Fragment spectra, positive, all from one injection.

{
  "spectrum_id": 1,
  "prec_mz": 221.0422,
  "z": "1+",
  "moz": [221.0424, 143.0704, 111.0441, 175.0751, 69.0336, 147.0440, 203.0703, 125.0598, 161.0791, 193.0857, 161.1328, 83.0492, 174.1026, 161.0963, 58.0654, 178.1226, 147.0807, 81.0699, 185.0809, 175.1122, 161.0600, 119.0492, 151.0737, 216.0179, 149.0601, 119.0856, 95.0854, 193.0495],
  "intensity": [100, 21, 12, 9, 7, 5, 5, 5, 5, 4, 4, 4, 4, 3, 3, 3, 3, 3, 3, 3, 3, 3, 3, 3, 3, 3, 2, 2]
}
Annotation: Ion formula probably C9H10NaO5+. This scan alone may not settle the call. RT = 2.2 min

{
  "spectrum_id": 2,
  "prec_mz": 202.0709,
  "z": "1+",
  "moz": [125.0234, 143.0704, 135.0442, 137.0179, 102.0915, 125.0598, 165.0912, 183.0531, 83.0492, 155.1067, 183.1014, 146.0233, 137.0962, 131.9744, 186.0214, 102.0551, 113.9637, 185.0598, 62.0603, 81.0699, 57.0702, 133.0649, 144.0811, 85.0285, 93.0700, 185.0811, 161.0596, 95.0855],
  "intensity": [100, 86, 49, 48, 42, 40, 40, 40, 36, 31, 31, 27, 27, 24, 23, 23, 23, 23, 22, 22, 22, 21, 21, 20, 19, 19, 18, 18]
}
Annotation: Ion formula probably C8H12NO5+. This scan alone may not settle the call. RT = 2.2 min

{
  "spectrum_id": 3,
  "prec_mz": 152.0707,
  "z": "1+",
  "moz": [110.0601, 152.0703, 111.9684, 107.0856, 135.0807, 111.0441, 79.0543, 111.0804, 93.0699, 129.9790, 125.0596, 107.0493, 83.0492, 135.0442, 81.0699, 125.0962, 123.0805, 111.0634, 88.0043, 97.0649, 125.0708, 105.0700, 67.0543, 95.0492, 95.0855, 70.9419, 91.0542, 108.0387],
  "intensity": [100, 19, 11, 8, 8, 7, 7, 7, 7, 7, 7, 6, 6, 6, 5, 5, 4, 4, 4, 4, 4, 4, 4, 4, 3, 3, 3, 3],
  "ann": ["C6H8NO+ (C2H2O lost)", "precursor", "", "", "", "C6H7O2+ (C2H3N lost)", "C6H7+ (C2H3NO2 lost)", "", "C7H9+ (CHNO2 lost)", "", "C7H9O2+ (HCN lost)", "C7H7O+ (CH3NO lost)", "C5H7O+ (C3H3NO lost)", "C8H7O2+ (NH3 lost)", "C6H9+ (C2HNO2 lost)", "", "", "", "", "", "", "", "", "", "", "", "", ""]
}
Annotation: [M+H]+ of C8H9NO2; best candidate, uncertain: Acetaminophen, CC(=O)Nc1ccc(O)cc1. (p = 0.50). RT = 2.2 min.
Structure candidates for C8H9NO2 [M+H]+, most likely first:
0.50 Acetaminophen, CC(=O)Nc1ccc(O)cc1
0.13 3-Acetamidophenol, CC(=O)Nc1cccc(O)c1
0.03 N-(6-oxocyclohexa-1,4-dien-1-yl)acetamide, CC(=O)NC1=CCC=CC1=O
0.34 something else

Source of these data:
Organism: Alternaria
Instrument: Q Exactive
Study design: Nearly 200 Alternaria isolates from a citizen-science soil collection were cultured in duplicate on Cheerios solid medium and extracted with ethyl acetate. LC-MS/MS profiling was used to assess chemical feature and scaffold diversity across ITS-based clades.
Material: fungal culture extract
Time: 3 weeks
Extract: ethyl acetate
Method: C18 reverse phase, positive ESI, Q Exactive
Project: Chemical and Genetic Fungal Diversity
